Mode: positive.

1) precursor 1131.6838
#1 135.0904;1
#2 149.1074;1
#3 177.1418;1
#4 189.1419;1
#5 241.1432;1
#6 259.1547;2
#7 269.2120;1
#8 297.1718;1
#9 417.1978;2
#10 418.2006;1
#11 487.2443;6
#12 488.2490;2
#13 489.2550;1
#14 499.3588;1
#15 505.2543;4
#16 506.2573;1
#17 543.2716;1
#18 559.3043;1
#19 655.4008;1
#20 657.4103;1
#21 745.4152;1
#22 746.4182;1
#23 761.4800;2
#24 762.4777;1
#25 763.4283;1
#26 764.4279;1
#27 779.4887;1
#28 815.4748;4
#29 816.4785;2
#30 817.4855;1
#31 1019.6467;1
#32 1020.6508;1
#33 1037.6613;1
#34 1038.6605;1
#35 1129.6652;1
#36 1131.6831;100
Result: Low-mass fragments fit 149.1074 C9H13N2+. Eluted at 446 s.

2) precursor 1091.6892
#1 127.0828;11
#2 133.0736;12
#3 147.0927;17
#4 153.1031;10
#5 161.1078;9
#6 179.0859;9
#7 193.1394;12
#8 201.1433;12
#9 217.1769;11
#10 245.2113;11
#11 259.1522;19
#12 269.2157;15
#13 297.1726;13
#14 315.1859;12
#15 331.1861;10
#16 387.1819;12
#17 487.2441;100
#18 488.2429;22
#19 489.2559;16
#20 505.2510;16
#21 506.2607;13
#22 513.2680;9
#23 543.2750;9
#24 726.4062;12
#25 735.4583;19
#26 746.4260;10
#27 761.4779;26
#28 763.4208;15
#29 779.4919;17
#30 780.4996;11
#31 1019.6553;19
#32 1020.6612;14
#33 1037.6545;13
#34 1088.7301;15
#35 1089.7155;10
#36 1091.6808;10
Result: Losses from the precursor: 3 H2O to 1037.6545. Low-mass fragments fit 161.1078 C10H13N2+. Eluted at 474 s.

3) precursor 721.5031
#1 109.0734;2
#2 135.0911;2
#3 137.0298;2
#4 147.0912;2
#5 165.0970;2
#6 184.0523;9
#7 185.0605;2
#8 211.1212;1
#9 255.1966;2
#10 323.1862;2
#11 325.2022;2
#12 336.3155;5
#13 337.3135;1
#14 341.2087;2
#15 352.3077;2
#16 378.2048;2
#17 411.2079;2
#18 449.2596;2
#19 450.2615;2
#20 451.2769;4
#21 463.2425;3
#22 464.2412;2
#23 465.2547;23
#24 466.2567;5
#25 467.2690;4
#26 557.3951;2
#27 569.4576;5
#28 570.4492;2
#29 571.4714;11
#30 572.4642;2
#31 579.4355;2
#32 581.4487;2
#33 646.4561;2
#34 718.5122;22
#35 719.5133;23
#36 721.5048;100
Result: Low-mass fragments fit 147.0912 C9H11N2+, 135.0911 C8H11N2+. Eluted at 584 s.

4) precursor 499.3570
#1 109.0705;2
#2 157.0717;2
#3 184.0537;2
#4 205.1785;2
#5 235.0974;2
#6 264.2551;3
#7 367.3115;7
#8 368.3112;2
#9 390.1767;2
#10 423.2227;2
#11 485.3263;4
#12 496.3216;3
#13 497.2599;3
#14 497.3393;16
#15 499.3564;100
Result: Candidate ion formulas, none certain: C27H51N2O4S+ 0.10. Eluted at 451 s.

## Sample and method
Species: Sarcophyton glaucum
Mass spectrometer: maXis
Study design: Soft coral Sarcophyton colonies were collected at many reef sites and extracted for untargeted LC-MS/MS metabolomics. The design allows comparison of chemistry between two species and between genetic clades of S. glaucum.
Material: soft coral tissue, dried
Method: C18 reverse phase, ESI positive, maXis
Extract: dichloromethane-methanol (1:1)
Latitude and longitude as deposited: 7.54 N, 134.47 E
Genotype: clade F
Data set: Sarcophyton coral samples from Palau
Accession: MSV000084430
